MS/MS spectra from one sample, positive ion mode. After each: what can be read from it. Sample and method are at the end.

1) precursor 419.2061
strong (>30%): 119.0837 [C9H11+] 217.0857 [C13H13O3+] 231.0640 [C13H11O4+] 245.0801 [C14H13O4+] 263.0881 [C14H15O5+]
medium (5-30%): 120.0867 131.0838 [C10H11+] 143.0847 [C11H11+] 147.0792 [C10H11O+] 159.0802 [C11H11O+] 161.0607 161.0939 [C11H13O+] 171.0786 [C12H11O+] 173.0959 [C12H13O+] 175.0733 [C11H11O2+] 185.0562 187.0749 [C12H11O2+] 189.0893 [C12H13O2+] 199.0734 [C13H11O2+] 201.0888 [C13H13O2+] 203.0703 204.0766 205.0858 [C12H13O3+] 215.0682 [C13H11O3+] 218.0866 219.0998 [C13H15O3+] 227.0726 229.0850 [C14H13O3+] 233.0811 247.0963 [C14H15O4+] 255.0625 264.0959 273.0768 291.0861 [C15H15O6+] 329.2103 [C21H29O3+ (C2H2O4 lost)] 373.1987 [C22H29O5+ (CH2O2 lost)]
ID: C23H31O7+; most likely C23H30O7 as [M+H]+. No structure assigned. A better scan would help confirm this. (p = 0.79). It comes off at 272 s.
Candidates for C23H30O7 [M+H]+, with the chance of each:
Sequoiamonascin B, CCCCCCCC(O)C1C(=O)OC2(C)C(=O)C3=C(CC12)CC1(C=CC(=O)O1)OC3 (15%)
Sequoiamonascin C, CCCCCCCC(O)C1C(=O)OC2(C)C(=O)C3=C(C=C(C=CC(=O)O)OC3)CC12 (10%)
other (75%)

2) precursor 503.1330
strong (>30%): 410.0771 [C25H14O6+•] 425.1015 [C26H17O6+ (C2H6O3 lost)] 453.0965 [C27H17O7+ (CH6O2 lost)] 485.1225 [C28H21O8+ (H2O lost)] 503.1339 [C28H23O9+ precursor]
medium (5-30%): 368.0683 411.0821 412.0876 415.0799 [C24H15O7+ (C4H8O2 lost)] 417.0951 [C24H17O7+ (C4H6O2 lost)] 418.1038 [C24H18O7+•] 426.1030 439.0795 [C26H15O7+ (C2H8O2 lost)] 441.0595 [C25H13O8+ (C3H10O lost)] 445.0916 [C25H17O8+ (C3H6O lost)] 454.1025 455.1052 456.0826 [C26H16O8+•] 457.0931 457.1263 [C27H21O7+ (CH2O2 lost)] 458.1312 471.1073 472.1152 486.1262
weak (<5%): 367.0602 393.0734 [C25H13O5+] 407.0902 [C26H15O5+ (C2H8O4 lost)] 427.0799 [C25H15O7+ (C3H8O2 lost)] 427.1085 428.0856 431.0800 436.0917 440.0841 442.1046 455.0822 475.1400
ID: C28H23O9+; most likely C28H22O9 as [M+H]+. No structure assigned. (p = 0.71). It comes off at 274 s.
Candidates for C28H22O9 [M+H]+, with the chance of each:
Hexaricin G, COc1c2c(c(O)c3c1C(=O)c1c(O)cccc1C3=O)-c1c(cc3c(c1O)C(=O)OC(C)(OC)C3)CC2 (31%)
other (69%)

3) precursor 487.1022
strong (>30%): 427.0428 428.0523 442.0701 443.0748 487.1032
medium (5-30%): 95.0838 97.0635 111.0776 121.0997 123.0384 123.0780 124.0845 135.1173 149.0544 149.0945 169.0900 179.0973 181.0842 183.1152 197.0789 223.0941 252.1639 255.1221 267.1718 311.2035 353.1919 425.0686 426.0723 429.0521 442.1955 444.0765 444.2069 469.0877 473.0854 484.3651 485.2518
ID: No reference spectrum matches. Formula: undetermined. Mass differences fit H2O to 469.0877. Low-mass fragments fit 121.0997 C9H13+. It comes off at 286 s.

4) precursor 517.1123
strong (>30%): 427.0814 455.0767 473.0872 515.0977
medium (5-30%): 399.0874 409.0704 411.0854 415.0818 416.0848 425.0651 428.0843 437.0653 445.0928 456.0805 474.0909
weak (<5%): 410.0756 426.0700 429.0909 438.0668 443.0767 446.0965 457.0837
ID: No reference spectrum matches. Ranked ion formulas (unconfirmed): C23H26NaO10S+ (97% of fragment height). It comes off at 291 s.

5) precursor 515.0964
strong (>30%): 427.0799 [C25H15O7+ (C3H4O3 lost)] 455.0757 [C26H15O8+ (C2H4O2 lost)] 456.0789 473.0868 515.0974 [C28H19O10+ precursor]
medium (5-30%): 399.0856 [C24H15O6+] 409.0685 [C25H13O6+] 411.0847 [C25H15O6+] 415.0805 [C24H15O7+] 416.0812 425.0650 [C25H13O7+ (C3H6O3 lost)] 426.0686 428.0840 437.0628 445.0906 [C25H17O8+ (C3H2O2 lost)] 457.0832 474.0911
weak (<5%): 123.0421 369.0722 387.0869 397.0720 400.0874 410.0755 412.0872 417.0886 429.0891 438.0719 443.0774 446.0945
ID: C28H19O10+; most likely C28H18O10 as [M+H]+. No structure assigned. (p = 0.88). It comes off at 274 s.
Candidates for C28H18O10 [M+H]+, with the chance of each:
CC(=O)OC1C2C(=O)c3c(C)cc(O)c4c3C1(COC4=O)C1=C2c2c(C)cc(O)c3c(=O)occ(c23)C1=O (in silico) (6%)
CC(=O)OC1C2C(=O)c3c(C)cc(O)c4c3C1(COC4=O)c1c2c2c(C)cc(=O)c3coc(O)c(c1=O)c23 (in silico) (5%)
other (89%)

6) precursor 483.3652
strong (>30%): 483.3652 [C26H52NaO6+ precursor]
medium (5-30%): 421.3647 [C25H50NaO3+ (CH2O3 lost)] 422.3668 437.3593 [C25H50NaO4+ (CH2O2 lost)] 438.3656 465.3543 [C26H50NaO5+ (H2O lost)]
weak (<5%): 109.0645 109.0997 [C8H13+] 123.0402 181.0781 235.1306 237.1058 351.1827 423.3764 435.3080 439.3666 453.3254 454.3298 466.3574 467.3694 481.3235
ID: C26H52NaO6+; most likely C26H52O6 as [M+Na]+. No structure assigned. (p = 0.76). It comes off at 295 s.

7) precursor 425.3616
strong (>30%): 81.0686 [C6H9+] 95.0842 [C7H11+] 109.0992 123.1142 135.1140 361.3434 [C25H45O+ (CH2O2 + H2O lost)] 379.3563 [C25H47O2+ (CH2O2 lost)]
medium (5-30%): 67.0540 [C5H7+] 83.0848 [C6H11+] 91.0533 [C7H7+] 93.0681 96.0873 97.0984 105.0703 107.0864 110.1021 111.1141 119.0848 [C9H11+] 121.0995 [C9H13+] 123.0417 123.0798 [C8H11O+] 127.1094 137.1302 141.1245 147.1159 [C11H15+] 149.1316 [C11H17+] 151.1483 163.1458 165.1626 [C12H21+] 175.1473 [C13H19+] 179.1785 [C13H23+] 189.1623 [C14H21+] 207.1747 343.3316 [C25H43+ (CH6O4 lost)] 362.3530 407.3546
ID: Ion formula probably C26H49O4+. (p = 0.73). It comes off at 295 s.

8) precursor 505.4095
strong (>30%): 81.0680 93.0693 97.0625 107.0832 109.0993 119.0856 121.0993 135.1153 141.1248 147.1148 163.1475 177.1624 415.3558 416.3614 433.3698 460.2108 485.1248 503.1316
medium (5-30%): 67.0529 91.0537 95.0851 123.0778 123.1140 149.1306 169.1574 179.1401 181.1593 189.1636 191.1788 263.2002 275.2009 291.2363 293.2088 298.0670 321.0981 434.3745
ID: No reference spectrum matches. Formula: undetermined. Low-mass fragments fit 163.1475 C12H19+, 135.1153 C10H15+, 119.0856 C9H11+, 95.0851 C7H11+, 93.0693 C7H9+, 91.0537 C7H7+, 67.0529 C5H7+. Often a marker: 91.0537 (benzyl or tropylium); isomers are possible. It comes off at 283 s.

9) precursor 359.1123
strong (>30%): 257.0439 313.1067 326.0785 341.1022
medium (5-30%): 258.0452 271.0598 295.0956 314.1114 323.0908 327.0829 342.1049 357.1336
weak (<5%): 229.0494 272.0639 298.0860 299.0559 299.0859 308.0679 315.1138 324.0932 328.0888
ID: Ion formula probably C19H19O7+. A better scan would help confirm this. It comes off at 279 s.

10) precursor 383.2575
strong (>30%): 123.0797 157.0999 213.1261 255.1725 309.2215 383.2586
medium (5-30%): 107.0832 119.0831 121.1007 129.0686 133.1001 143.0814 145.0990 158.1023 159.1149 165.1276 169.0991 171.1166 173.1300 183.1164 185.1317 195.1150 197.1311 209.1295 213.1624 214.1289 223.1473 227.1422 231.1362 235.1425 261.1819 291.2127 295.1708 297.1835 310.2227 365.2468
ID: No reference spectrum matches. Formula: undetermined. Mass differences fit H2O to 365.2468. Low-mass fragments fit 171.1166 C13H15+, 159.1149 C12H15+, 157.0999 C12H13+, 133.1001 C10H13+, 129.0686 C10H9+, 121.1007 C9H13+. It comes off at 292 s.

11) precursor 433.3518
strong (>30%): 81.0695 [C6H9+] 95.0837 107.0837 [C8H11+] 109.0999 [C8H13+] 119.0847 [C9H11+] 135.0791 [C9H11O+] 135.1152 [C10H15+] 333.3134 [C23H41O+] 351.3250 [C23H43O2+ (CH6O4 lost)] 379.3228
medium (5-30%): 67.0538 [C5H7+] 83.0863 97.0630 97.0980 101.0591 [C5H9O2+] 105.0452 111.0412 113.0932 120.0867 121.1004 [C9H13+] 123.0779 123.1161 [C9H15+] 127.1100 [C8H15O+] 129.0554 133.0656 137.1308 [C10H17+] 147.1149 [C11H15+] 149.1312 [C11H17+] 151.1485 161.1304 [C12H17+] 163.1470 [C12H19+] 175.1474 [C13H19+] 203.1815 211.1485 217.1924 [C16H25+] 352.3255
ID: Ion formula probably C24H49O6+. A better scan would help confirm this. (p = 0.72). It comes off at 272 s.

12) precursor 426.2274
strong (>30%): 243.1249 [C15H17NO2+•] 256.1327 [C16H18NO2+] 272.1272 [C16H18NO3+] 299.1151 [C17H17NO4+•] 300.1227 [C17H18NO4+] 382.2381 426.2290 [C25H32NO5+ precursor]
medium (5-30%): 198.0915 199.0959 [C10H15O4+] 212.1064 [C14H14NO+] 216.1009 [C13H14NO2+] 229.1108 230.1171 [C14H16NO2+] 244.1317 [C15H18NO2+] 256.0968 257.1371 258.1123 [C15H16NO3+] 270.1489 271.1198 [C16H17NO3+•] 273.1302 282.1110 [C17H16NO3+] 284.1281 298.1456 301.1263 327.1101 338.2099 [C22H28NO2+ (C3H4O3 lost)] 354.2427 356.2210 [C22H30NO3+ (C3H2O2 lost)] 364.2284 380.2221 383.2418 384.2179 398.2350 408.2190
weak (<5%): 200.1058 [C13H14NO+] 355.2452
ID: Composition C25H32NO5+; not identified further. (p = 0.98). It comes off at 275 s.

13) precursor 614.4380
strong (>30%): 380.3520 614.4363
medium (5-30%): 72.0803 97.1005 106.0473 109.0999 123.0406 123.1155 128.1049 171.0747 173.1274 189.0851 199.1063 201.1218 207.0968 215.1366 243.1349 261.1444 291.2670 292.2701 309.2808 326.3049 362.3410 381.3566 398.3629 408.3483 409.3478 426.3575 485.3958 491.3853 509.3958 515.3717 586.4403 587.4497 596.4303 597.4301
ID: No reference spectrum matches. Formula: undetermined. Mass differences fit CO to 586.4403. Low-mass fragments fit 171.0747 C7H11N2O3+, 123.1155 C9H15+, 109.0999 C8H13+, 97.1005 C7H13+, 72.0803 C4H10N+. It comes off at 291 s.

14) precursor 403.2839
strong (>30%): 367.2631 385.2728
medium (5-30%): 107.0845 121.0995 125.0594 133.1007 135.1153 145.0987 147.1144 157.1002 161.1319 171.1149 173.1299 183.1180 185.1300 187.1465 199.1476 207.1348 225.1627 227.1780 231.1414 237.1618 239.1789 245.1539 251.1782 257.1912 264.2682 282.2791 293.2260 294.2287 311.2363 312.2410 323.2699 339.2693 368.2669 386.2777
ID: Composition C25H39O4+; not identified further. It comes off at 291 s.

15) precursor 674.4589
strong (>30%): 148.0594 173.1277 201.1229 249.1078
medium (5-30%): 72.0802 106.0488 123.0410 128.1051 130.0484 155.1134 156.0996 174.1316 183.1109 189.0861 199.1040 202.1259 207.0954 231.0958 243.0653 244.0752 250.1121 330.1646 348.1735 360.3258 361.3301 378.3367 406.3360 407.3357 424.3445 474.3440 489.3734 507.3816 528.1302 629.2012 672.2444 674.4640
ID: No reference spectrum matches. Formula: undetermined. Low-mass fragments fit 130.0484 C5H8NO3+, 106.0488 C3H8NO3+, 72.0802 C4H10N+. It comes off at 282 s.

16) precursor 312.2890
strong (>30%): 95.0842 [C7H11+] 264.2684 [C18H34N+ (CH4O2 lost)] 294.2794
medium (5-30%): 67.0539 [C5H7+] 69.0696 [C5H9+] 77.0375 [C6H5+] 79.0527 [C6H7+] 81.0690 [C6H9+] 82.0647 [C5H8N+] 83.0836 86.0586 [C4H8NO+] 91.0532 [C7H7+] 93.0687 [C7H9+] 97.0995 [C7H13+] 100.0748 [C5H10NO+] 105.0686 [C8H9+] 107.0843 [C8H11+] 108.0788 109.0998 [C8H13+] 111.1160 [C8H15+] 112.0750 [C6H10NO+] 119.0849 [C9H11+] 121.1003 [C9H13+] 122.0936 123.0794 [C8H11O+] 123.1148 126.0894 [C7H12NO+] 133.0989 135.1165 [C10H15+] 137.1314 [C10H17+] 147.1154 [C11H15+] 148.1121 [C10H14N+] 161.1314 [C12H17+] 265.2745 276.2658 [C19H34N+ (2 H2O lost)] 295.2827
ID: Composition C19H38NO2+; not identified further. (p = 0.99). It comes off at 273 s.

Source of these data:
Species: Talaromyces pinophilus
Instrument: impact HD
Preparation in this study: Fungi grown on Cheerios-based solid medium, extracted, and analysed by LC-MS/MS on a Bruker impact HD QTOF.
Medium: Cheerios-based medium
Material: fungal culture extract
Dataset: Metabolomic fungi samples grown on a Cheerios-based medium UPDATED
Tags: Metabolomic, fungi, Microbes, Cheerios
Accession: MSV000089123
